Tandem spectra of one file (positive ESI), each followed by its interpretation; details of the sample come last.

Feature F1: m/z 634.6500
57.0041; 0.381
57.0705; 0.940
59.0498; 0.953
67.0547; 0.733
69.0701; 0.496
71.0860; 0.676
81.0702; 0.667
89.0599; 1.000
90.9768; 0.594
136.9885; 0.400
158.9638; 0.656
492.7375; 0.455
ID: Tentative composition C42H84NO2+. Eluted at 10.5 min.
Fragment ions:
- 81.0702 C6H9+
- 71.0860 C5H11+
- 69.0701 C5H9+
- 67.0547 C5H7+
- 59.0498 C3H7O+
- 57.0705 C4H9+

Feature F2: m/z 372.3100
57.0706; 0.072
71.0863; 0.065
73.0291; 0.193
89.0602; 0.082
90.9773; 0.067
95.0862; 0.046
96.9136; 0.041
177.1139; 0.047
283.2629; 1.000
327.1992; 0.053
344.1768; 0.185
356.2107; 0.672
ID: Tentative composition C21H42NO4+. A better scan would help confirm this. Eluted at 10.3 min.
Fragment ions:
- 283.2629 C18H35O2+
- 95.0862 C7H11+
- 73.0291 C3H5O2+
- 71.0863 C5H11+
- 57.0706 C4H9+

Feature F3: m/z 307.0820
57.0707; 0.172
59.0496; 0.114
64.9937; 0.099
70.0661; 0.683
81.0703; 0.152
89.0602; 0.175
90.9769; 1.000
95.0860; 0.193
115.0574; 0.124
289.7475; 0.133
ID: Small ions: 95.0860 C7H11+, 89.0602 C4H9O2+, 81.0703 C6H9+, 70.0661 C4H8N+, 59.0496 C3H7O+, 57.0707 C4H9+. Commonly read as 89.0602 (polyethylene glycol unit), 70.0661 (proline immonium), though other structures fit. Eluted at 10.5 min.

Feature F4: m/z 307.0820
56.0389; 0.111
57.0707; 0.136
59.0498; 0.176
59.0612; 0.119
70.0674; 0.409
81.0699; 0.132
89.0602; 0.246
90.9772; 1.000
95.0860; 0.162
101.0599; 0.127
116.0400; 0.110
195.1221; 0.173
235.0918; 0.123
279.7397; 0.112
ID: Small ions: 95.0860 C7H11+, 89.0602 C4H9O2+, 81.0699 C6H9+, 59.0612 C2H7N2+, 59.0498 C3H7O+, 57.0707 C4H9+. Commonly read as 89.0602 (polyethylene glycol unit), though other structures fit. Eluted at 10.5 min.

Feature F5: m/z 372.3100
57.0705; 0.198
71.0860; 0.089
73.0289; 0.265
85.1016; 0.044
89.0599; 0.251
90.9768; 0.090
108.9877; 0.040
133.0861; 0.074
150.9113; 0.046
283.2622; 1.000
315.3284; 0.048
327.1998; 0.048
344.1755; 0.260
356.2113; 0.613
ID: Tentative composition C21H42NO4+. A better scan would help confirm this. Eluted at 10.4 min.
Fragment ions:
- 283.2622 C18H35O2+
- 85.1016 C6H13+
- 73.0289 C3H5O2+
- 71.0860 C5H11+
- 57.0705 C4H9+

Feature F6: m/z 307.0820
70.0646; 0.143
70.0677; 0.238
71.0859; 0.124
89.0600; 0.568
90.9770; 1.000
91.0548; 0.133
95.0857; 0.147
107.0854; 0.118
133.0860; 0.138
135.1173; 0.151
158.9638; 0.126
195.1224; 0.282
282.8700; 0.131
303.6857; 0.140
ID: Small ions: 135.1173 C10H15+, 95.0857 C7H11+, 91.0548 C7H7+, 89.0600 C4H9O2+, 71.0859 C5H11+, 70.0646 C4H8N+. Commonly read as 89.0600 (polyethylene glycol unit), though other structures fit. Eluted at 10.4 min.

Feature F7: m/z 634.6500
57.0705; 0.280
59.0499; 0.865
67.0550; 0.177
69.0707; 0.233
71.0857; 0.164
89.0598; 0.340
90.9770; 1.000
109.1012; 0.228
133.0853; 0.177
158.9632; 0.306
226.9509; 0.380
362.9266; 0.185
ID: Tentative composition C42H84NO2+. A better scan would help confirm this. Eluted at 10.6 min.
Fragment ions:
- 109.1012 C8H13+
- 71.0857 C5H11+
- 69.0707 C5H9+
- 67.0550 C5H7+
- 59.0499 C3H7O+
- 57.0705 C4H9+

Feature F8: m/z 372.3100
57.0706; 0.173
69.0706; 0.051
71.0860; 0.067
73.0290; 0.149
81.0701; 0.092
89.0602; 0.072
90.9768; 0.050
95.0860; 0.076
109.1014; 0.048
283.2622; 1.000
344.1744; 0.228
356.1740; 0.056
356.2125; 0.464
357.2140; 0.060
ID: Tentative composition C21H42NO4+. A better scan would help confirm this. Eluted at 10.5 min.
Fragment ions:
- 283.2622 C18H35O2+
- 109.1014 C8H13+
- 95.0860 C7H11+
- 81.0701 C6H9+
- 73.0290 C3H5O2+
- 71.0860 C5H11+
- 69.0706 C5H9+
- 57.0706 C4H9+

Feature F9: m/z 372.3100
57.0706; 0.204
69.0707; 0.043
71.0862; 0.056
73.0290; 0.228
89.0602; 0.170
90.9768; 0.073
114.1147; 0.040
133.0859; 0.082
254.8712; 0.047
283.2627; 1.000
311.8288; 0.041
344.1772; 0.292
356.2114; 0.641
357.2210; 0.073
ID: Tentative composition C21H42NO4+. A better scan would help confirm this. Eluted at 10.4 min.
Fragment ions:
- 283.2627 C18H35O2+
- 73.0290 C3H5O2+
- 71.0862 C5H11+
- 69.0707 C5H9+
- 57.0706 C4H9+

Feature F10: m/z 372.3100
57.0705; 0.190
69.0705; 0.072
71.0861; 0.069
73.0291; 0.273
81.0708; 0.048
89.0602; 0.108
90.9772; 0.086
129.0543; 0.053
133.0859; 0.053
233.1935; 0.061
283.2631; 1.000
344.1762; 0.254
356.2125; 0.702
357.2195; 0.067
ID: Tentative composition C21H42NO4+. A better scan would help confirm this. Eluted at 10.4 min.
Fragment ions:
- 283.2631 C18H35O2+
- 129.0543 C6H9O3+
- 81.0708 C6H9+
- 73.0291 C3H5O2+
- 71.0861 C5H11+
- 69.0705 C5H9+
- 57.0705 C4H9+

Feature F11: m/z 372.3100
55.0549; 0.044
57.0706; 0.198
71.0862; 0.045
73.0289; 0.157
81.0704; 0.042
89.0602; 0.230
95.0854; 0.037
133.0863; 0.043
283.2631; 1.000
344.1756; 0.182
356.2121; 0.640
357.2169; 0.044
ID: Tentative composition C21H42NO4+. A better scan would help confirm this. Eluted at 10.4 min.
Fragment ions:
- 283.2631 C18H35O2+
- 81.0704 C6H9+
- 73.0289 C3H5O2+
- 71.0862 C5H11+
- 57.0706 C4H9+
- 55.0549 C4H7+

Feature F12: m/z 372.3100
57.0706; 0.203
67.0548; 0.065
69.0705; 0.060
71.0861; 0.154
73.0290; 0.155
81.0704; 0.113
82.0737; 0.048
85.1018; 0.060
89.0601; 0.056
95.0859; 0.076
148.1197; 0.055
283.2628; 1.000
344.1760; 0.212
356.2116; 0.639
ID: Tentative composition C21H42NO4+. Eluted at 10.5 min.
Fragment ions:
- 283.2628 C18H35O2+
- 95.0859 C7H11+
- 85.1018 C6H13+
- 81.0704 C6H9+
- 73.0290 C3H5O2+
- 71.0861 C5H11+
- 69.0705 C5H9+
- 67.0548 C5H7+
- 57.0706 C4H9+

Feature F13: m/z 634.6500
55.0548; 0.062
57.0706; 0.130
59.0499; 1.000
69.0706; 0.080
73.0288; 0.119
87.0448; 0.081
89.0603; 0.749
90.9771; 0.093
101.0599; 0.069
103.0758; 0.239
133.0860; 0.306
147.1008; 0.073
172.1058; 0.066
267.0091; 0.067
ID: Tentative composition C42H84NO2+. A better scan would help confirm this. Eluted at 10.2 min.
Fragment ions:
- 103.0758 C5H11O2+
- 101.0599 C5H9O2+
- 87.0448 C4H7O2+
- 73.0288 C3H5O2+
- 69.0706 C5H9+
- 59.0499 C3H7O+
- 57.0706 C4H9+
- 55.0548 C4H7+

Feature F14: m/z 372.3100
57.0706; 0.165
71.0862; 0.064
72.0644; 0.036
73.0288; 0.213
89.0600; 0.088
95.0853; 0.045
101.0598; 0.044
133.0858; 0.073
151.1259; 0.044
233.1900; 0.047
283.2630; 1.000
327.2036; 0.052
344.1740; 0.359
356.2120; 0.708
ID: Tentative composition C21H42NO4+. The call may need more than this one scan. Eluted at 10.3 min.
Fragment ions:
- 283.2630 C18H35O2+
- 101.0598 C5H9O2+
- 95.0853 C7H11+
- 73.0288 C3H5O2+
- 71.0862 C5H11+
- 57.0706 C4H9+

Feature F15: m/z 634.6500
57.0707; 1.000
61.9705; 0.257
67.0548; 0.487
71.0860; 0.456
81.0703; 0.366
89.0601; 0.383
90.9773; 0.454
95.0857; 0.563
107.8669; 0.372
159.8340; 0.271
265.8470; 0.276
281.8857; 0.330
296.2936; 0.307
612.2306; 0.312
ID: Tentative composition C42H84NO2+. Eluted at 10.5 min.
Fragment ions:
- 296.2936 C19H38NO+
- 95.0857 C7H11+
- 81.0703 C6H9+
- 71.0860 C5H11+
- 67.0548 C5H7+
- 57.0707 C4H9+

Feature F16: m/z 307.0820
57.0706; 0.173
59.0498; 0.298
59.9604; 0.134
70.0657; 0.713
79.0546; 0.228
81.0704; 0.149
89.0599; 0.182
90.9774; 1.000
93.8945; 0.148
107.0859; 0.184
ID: Small ions: 107.0859 C8H11+, 89.0599 C4H9O2+, 81.0704 C6H9+, 79.0546 C6H7+, 70.0657 C4H8N+, 59.0498 C3H7O+, 57.0706 C4H9+. Commonly read as 89.0599 (polyethylene glycol unit), 70.0657 (proline immonium), though other structures fit. Eluted at 10.5 min.

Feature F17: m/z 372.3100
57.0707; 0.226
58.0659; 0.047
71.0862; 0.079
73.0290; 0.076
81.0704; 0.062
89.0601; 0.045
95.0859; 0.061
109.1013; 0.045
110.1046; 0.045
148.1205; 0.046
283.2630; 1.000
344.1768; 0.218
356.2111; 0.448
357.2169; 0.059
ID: Tentative composition C21H42NO4+. A better scan would help confirm this. Eluted at 10.5 min.
Fragment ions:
- 283.2630 C18H35O2+
- 109.1013 C8H13+
- 95.0859 C7H11+
- 81.0704 C6H9+
- 73.0290 C3H5O2+
- 71.0862 C5H11+
- 58.0659 C3H8N+
- 57.0707 C4H9+

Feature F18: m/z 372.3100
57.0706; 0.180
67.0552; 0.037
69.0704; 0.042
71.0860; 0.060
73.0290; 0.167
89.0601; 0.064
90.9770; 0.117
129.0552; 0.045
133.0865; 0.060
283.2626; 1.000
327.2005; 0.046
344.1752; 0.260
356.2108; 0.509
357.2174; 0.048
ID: Tentative composition C21H42NO4+. A better scan would help confirm this. Eluted at 10.4 min.
Fragment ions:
- 283.2626 C18H35O2+
- 129.0552 C6H9O3+
- 73.0290 C3H5O2+
- 71.0860 C5H11+
- 69.0704 C5H9+
- 57.0706 C4H9+

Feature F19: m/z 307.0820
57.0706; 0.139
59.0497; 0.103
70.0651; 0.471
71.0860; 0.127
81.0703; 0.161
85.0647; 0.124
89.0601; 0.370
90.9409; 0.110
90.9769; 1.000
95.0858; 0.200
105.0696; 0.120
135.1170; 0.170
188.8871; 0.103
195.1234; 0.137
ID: Small ions: 135.1170 C10H15+, 95.0858 C7H11+, 89.0601 C4H9O2+, 81.0703 C6H9+, 71.0860 C5H11+, 70.0651 C4H8N+, 59.0497 C3H7O+, 57.0706 C4H9+. Commonly read as 89.0601 (polyethylene glycol unit), 70.0651 (proline immonium), though other structures fit. Eluted at 10.6 min.

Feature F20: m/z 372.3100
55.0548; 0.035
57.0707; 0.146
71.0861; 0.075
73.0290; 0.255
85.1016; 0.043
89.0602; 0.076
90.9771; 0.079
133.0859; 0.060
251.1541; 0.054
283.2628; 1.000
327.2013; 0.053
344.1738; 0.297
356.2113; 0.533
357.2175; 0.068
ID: Tentative composition C21H42NO4+. A better scan would help confirm this. Eluted at 10.3 min.
Fragment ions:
- 283.2628 C18H35O2+
- 85.1016 C6H13+
- 73.0290 C3H5O2+
- 71.0861 C5H11+
- 57.0707 C4H9+

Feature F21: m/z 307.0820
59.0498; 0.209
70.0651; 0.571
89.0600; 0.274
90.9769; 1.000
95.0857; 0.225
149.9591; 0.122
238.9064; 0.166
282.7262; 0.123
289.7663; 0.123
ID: Small ions: 95.0857 C7H11+, 89.0600 C4H9O2+, 70.0651 C4H8N+, 59.0498 C3H7O+. Commonly read as 89.0600 (polyethylene glycol unit), 70.0651 (proline immonium), though other structures fit. Eluted at 10.5 min.

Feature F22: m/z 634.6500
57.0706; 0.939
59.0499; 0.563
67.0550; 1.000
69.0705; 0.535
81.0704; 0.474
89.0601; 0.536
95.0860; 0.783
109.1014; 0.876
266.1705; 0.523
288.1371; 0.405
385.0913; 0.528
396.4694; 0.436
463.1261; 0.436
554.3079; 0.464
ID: Tentative composition C42H84NO2+. Eluted at 10.5 min.
Fragment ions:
- 109.1014 C8H13+
- 95.0860 C7H11+
- 81.0704 C6H9+
- 69.0705 C5H9+
- 67.0550 C5H7+
- 59.0499 C3H7O+
- 57.0706 C4H9+

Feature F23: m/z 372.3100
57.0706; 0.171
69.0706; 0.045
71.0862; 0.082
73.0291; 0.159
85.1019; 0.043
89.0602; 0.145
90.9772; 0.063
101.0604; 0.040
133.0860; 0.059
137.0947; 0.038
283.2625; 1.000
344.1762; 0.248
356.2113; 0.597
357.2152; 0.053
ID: Tentative composition C21H42NO4+. The call may need more than this one scan. Eluted at 10.2 min.
Fragment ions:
- 283.2625 C18H35O2+
- 101.0604 C5H9O2+
- 85.1019 C6H13+
- 73.0291 C3H5O2+
- 71.0862 C5H11+
- 69.0706 C5H9+
- 57.0706 C4H9+

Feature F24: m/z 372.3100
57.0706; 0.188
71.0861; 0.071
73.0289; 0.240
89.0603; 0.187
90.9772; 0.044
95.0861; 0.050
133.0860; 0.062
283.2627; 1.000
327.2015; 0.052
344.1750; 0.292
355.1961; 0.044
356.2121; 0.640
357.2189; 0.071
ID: Tentative composition C21H42NO4+. The call may need more than this one scan. Eluted at 10.3 min.
Fragment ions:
- 283.2627 C18H35O2+
- 95.0861 C7H11+
- 73.0289 C3H5O2+
- 71.0861 C5H11+
- 57.0706 C4H9+

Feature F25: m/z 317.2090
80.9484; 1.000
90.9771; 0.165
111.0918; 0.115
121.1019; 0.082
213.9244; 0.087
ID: Small ions: 121.1019 C9H13+, 111.0918 C6H11N2+. Eluted at 10.5 min.

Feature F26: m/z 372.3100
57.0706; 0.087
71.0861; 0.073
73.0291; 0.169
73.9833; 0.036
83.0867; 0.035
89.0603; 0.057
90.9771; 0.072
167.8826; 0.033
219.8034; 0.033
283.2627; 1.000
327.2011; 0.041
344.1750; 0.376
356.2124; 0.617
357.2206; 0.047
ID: Tentative composition C21H42NO4+. A better scan would help confirm this. Eluted at 10.3 min.
Fragment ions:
- 283.2627 C18H35O2+
- 73.0291 C3H5O2+
- 71.0861 C5H11+
- 57.0706 C4H9+

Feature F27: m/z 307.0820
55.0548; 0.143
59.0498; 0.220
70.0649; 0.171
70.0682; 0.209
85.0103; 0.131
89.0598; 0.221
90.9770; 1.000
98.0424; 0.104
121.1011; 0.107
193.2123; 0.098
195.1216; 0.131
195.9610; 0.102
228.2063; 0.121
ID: Small ions: 89.0598 C4H9O2+, 70.0649 C4H8N+, 59.0498 C3H7O+, 55.0548 C4H7+. Commonly read as 89.0598 (polyethylene glycol unit), 70.0649 (proline immonium), though other structures fit. Eluted at 10.5 min.

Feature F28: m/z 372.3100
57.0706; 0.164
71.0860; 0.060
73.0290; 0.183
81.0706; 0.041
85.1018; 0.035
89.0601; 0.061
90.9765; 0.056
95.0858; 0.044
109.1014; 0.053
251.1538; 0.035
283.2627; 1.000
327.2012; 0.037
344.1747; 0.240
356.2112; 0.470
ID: Tentative composition C21H42NO4+. A better scan would help confirm this. Eluted at 10.6 min.
Fragment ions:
- 283.2627 C18H35O2+
- 109.1014 C8H13+
- 95.0858 C7H11+
- 81.0706 C6H9+
- 73.0290 C3H5O2+
- 71.0860 C5H11+
- 57.0706 C4H9+

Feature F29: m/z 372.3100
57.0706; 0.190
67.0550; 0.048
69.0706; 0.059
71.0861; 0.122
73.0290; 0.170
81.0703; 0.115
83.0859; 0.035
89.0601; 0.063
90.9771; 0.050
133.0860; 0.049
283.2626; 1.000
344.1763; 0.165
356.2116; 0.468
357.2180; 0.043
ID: Tentative composition C21H42NO4+. Eluted at 10.5 min.
Fragment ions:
- 283.2626 C18H35O2+
- 81.0703 C6H9+
- 73.0290 C3H5O2+
- 71.0861 C5H11+
- 69.0706 C5H9+
- 67.0550 C5H7+
- 57.0706 C4H9+

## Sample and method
MS platform: Q Exactive
Run details: method: polar-C18, positive PRM, Q Exactive Plus; run type: blank
Project: Massive UTEP BB Pos PRM 04192019
